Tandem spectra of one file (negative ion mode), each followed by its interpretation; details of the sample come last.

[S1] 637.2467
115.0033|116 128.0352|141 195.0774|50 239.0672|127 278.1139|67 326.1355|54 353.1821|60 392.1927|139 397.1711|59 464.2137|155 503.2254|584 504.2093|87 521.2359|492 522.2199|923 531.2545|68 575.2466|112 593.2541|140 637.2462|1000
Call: Small ions: 128.0352 C5H6NO3-, 115.0033 C4H3O4-. Retention time: 3.1 min. Collision energy 30.

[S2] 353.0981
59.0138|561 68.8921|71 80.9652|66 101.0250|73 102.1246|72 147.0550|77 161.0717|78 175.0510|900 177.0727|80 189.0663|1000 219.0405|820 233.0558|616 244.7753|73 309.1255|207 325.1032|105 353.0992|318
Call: C15H17N2O8-; most likely C13H14N2O6 as [M+CH3COO]-. No structure assigned. Another ion of the same compound would help confirm this. Retention time: 3.0 min. Collision energy 30.

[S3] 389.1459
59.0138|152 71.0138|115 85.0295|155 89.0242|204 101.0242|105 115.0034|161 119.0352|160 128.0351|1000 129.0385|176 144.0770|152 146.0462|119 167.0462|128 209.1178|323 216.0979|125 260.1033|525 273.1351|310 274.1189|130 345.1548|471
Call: Fragment formulas: 273.1351 C14H17N4O2-, 260.1033 C13H14N3O3-, 209.1178 C12H17O3-, 128.0351 C5H6NO3-, 115.0034 C4H3O4-, 89.0242 C3H5O3-. Tentatively NC(Cc1c[nH]c2ccccc12)C(=O)NCC(=O)NC(CCC(=O)O)C(=O)O or a related isomer (C18H22N4O6, [M-H]-). Retention time: 3.2 min. Collision energy 30.
Chance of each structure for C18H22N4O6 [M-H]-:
NC(Cc1c[nH]c2ccccc12)C(=O)NCC(=O)NC(CCC(=O)O)C(=O)O (0.09)
NCC(=O)NC(Cc1c[nH]c2ccccc12)C(=O)NC(CCC(=O)O)C(=O)O (0.04)
other (0.87)

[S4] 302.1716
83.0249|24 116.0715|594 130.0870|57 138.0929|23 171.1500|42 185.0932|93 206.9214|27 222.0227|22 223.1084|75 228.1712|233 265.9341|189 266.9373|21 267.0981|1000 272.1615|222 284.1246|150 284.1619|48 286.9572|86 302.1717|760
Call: Best ion formula, uncertain: C13H24N3O5-. The spectrum may be mixed. Retention time: 3.0 min. Collision energy 30.

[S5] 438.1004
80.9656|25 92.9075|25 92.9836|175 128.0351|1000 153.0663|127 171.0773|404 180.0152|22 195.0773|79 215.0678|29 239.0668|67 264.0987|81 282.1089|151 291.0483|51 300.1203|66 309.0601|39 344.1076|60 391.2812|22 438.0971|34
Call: Ranked ion formulas (unconfirmed): C15H16N7O9- (80% of fragment height); C15H24N3O8S2- (86% of fragment height). Small ions: 171.0773 C7H11N2O3-, 153.0663 C7H9N2O2-, 128.0351 C5H6NO3-. Retention time: 3.1 min. Collision energy 30.

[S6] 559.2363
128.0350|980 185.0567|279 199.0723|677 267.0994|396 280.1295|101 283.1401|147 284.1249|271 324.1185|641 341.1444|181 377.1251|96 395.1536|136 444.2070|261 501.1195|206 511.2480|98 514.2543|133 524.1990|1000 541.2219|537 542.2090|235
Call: Ranked ion formulas (unconfirmed): C24H40N4O7PS- (86% of fragment height). Losses from the precursor: NH3 to 542.2090, H2O + NH3 to 524.1990. Small ions: 128.0350 C5H6NO3-. Retention time: 3.1 min. Collision energy 30.

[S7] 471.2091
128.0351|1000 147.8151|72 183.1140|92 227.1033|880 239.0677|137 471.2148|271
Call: Best ion formula, uncertain: C20H31N4O9-. Retention time: 2.9 min. Collision energy 30.

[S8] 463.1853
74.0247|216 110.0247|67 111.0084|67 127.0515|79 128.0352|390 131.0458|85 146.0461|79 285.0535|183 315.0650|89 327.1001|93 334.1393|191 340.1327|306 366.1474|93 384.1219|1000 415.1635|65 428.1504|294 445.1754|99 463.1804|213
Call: Small ions: 128.0352 C5H6NO3-, 127.0515 C5H7N2O2-, 111.0084 C5H3O3-, 110.0247 C5H4NO2-, 74.0247 C2H4NO2-. Possible markers: 74.0247 (glycinate). Retention time: 3.1 min. Collision energy 30.

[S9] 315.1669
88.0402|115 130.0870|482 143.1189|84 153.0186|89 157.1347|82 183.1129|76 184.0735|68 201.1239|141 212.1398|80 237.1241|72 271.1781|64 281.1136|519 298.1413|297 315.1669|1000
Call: Losses from the precursor: NH3 to 298.1413, CO2 to 271.1781. Small ions: 157.1347 C8H17N2O-, 143.1189 C7H15N2O-, 130.0870 C6H12NO2-, 88.0402 C3H6NO2-. Retention time: 3.0 min. Collision energy 30.

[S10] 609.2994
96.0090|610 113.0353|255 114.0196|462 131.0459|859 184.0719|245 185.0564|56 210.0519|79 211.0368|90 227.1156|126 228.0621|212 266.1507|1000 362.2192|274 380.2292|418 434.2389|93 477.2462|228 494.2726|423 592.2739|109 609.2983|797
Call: Ranked ion formulas (unconfirmed): C26H41N8O9- (96% of fragment height). Losses from the precursor: NH3 to 592.2739. Small ions: 114.0196 C4H4NO3-, 113.0353 C4H5N2O2-, 96.0090 C4H2NO2-. Retention time: 3.0 min. Collision energy 30.

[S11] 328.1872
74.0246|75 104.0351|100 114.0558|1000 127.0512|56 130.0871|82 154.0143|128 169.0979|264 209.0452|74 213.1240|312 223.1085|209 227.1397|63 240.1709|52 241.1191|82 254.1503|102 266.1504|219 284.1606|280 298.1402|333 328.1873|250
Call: Best ion formula, uncertain: C15H26N3O5-. Likely class: Carboxylic acids and derivatives. Retention time: 3.3 min. Collision energy 30.

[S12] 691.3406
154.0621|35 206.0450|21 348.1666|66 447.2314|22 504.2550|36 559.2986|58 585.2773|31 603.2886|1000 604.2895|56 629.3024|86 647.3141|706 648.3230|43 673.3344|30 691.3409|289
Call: Peaks explained: 647.3141 C29H43N8O9-, 629.3024 C29H41N8O8-, 603.2886 C27H39N8O8-. Best ion formula, uncertain: C31H47N8O10-. Retention time: 3.1 min. Collision energy 30.

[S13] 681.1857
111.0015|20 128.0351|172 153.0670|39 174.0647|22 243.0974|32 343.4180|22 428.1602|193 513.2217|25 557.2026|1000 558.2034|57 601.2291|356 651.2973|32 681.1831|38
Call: Losses from the precursor: SO3 to 601.2291. Small ions: 128.0351 C5H6NO3-. Retention time: 3.0 min. Collision energy 30.

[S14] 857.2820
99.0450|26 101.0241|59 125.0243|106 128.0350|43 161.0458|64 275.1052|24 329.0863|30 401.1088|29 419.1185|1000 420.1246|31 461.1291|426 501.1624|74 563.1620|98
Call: Small ions: 125.0243 C6H5O3-, 101.0241 C4H5O3-. Retention time: 3.3 min. Collision energy 30.

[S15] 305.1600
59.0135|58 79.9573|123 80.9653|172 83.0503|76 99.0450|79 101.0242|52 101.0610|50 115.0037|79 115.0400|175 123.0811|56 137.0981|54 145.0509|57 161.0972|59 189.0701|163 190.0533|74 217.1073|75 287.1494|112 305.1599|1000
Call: Best ion formula, uncertain: C14H25O7-. Retention time: 3.0 min. Collision energy 30.

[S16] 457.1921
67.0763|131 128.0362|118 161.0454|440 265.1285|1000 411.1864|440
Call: Best ion formula, uncertain: C18H33O13-. Retention time: 3.0 min. Collision energy 30.

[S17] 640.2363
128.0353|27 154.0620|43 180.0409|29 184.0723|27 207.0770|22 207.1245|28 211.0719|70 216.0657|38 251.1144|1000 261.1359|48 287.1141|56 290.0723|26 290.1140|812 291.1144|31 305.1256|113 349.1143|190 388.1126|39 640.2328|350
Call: Not annotated. Retention time: 3.1 min. Collision energy 30.

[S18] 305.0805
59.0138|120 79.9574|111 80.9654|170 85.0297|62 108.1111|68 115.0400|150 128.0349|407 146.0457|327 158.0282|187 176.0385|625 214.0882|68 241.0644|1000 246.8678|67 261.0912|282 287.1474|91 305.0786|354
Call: Tentatively PyroGlu-Met, CSCCC(NC(=O)C1CCC(=O)N1)C(=O)O or a related isomer (C10H16N2O4S, [M+HCOO]-). Another ion of the same compound would help confirm this. Retention time: 3.0 min. Collision energy 30.

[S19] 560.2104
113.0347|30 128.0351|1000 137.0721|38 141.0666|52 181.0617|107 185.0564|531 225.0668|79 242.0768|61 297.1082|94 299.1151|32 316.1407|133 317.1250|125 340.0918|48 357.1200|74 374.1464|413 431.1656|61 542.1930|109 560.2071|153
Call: Best ion formula, uncertain: C24H30N7O9-. Retention time: 3.2 min. Collision energy 30.

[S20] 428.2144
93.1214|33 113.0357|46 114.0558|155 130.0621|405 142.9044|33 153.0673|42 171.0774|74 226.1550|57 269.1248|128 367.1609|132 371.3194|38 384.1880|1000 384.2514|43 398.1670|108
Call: Ranked ion formulas (unconfirmed): C18H30N5O7- (80% of fragment height). If right, neutral C18H31N5O7, [M-H]-. Small ions: 171.0774 C7H11N2O3-, 114.0558 C5H8NO2-. Retention time: 2.9 min. Collision energy 30.

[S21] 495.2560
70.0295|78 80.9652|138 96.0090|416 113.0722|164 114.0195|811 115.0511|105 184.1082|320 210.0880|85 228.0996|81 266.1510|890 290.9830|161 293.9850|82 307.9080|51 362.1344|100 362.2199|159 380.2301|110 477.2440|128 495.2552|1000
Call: Best ion formula, uncertain: C22H35N6O7-. Retention time: 3.1 min. Collision energy 30.
Chance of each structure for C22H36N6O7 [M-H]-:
CCC(C)C(NC(=O)C1CCCN1C(=O)CN)C(=O)N1CCCC1C(=O)NC(CC(N)=O)C(=O)O (0.10)
CCC(C)C(NC(=O)CNC(=O)C1CCCN1)C(=O)N1CCCC1C(=O)NC(CC(N)=O)C(=O)O (in silico) (0.09)
CC(NC(=O)C1CCCN1C(=O)C(N)C(C)C)C(=O)N1CCCC1C(=O)NC(CC(N)=O)C(=O)O (in silico) (0.04)
other (0.77)

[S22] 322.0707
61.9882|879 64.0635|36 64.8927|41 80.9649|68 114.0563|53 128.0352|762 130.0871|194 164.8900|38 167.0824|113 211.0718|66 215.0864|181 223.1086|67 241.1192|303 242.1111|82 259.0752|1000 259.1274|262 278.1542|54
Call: Ranked ion formulas (unconfirmed): C10H16N3O7S- (57% of fragment height); C18H12NO5- (51% of fragment height). Small ions: 167.0824 C8H11N2O2-, 130.0871 C6H12NO2-, 128.0352 C5H6NO3-. Retention time: 3.2 min. Collision energy 30.

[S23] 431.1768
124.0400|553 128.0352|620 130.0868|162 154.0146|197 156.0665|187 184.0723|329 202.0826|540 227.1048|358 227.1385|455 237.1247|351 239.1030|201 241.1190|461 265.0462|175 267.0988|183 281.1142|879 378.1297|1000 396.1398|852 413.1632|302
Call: Ranked ion formulas (unconfirmed): C17H27N4O9- (78% of fragment height). Losses from the precursor: H2O + NH3 to 396.1398. Small ions: 156.0665 C7H10NO3-, 154.0146 C6H4NO4-, 130.0868 C6H12NO2-, 128.0352 C5H6NO3-, 124.0400 C6H6NO2-. Retention time: 3.1 min. Collision energy 30.

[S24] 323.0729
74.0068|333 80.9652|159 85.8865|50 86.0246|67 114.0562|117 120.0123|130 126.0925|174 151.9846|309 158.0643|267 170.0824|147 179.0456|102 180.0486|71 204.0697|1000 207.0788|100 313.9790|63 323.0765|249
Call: Ranked ion formulas (unconfirmed): C11H19N2O5S2- (87% of fragment height). If right, neutral C11H20N2O5S2, [M-H]-. Small ions: 114.0562 C5H8NO2-, 86.0246 C3H4NO2-. Retention time: 3.0 min. Collision energy 30.

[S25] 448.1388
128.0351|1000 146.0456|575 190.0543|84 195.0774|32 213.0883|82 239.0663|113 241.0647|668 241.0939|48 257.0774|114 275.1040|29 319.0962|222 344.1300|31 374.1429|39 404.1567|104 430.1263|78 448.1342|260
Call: Best ion formula, uncertain: C17H26N3O9S-. Retention time: 3.3 min. Collision energy 30.

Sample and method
Source: Mus musculus
Instrument: Thermo Orbitrap Exploris 120
Study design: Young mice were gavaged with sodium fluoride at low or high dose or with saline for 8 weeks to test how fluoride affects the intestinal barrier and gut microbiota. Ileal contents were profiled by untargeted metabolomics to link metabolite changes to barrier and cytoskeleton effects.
Dose: 24 mg/kg
Time: 8 weeks
Treatment: sodium fluoride (gavage)
Strain: C57BL/6J
Extract: 80% methanol-water
Material: ileal contents
Dataset: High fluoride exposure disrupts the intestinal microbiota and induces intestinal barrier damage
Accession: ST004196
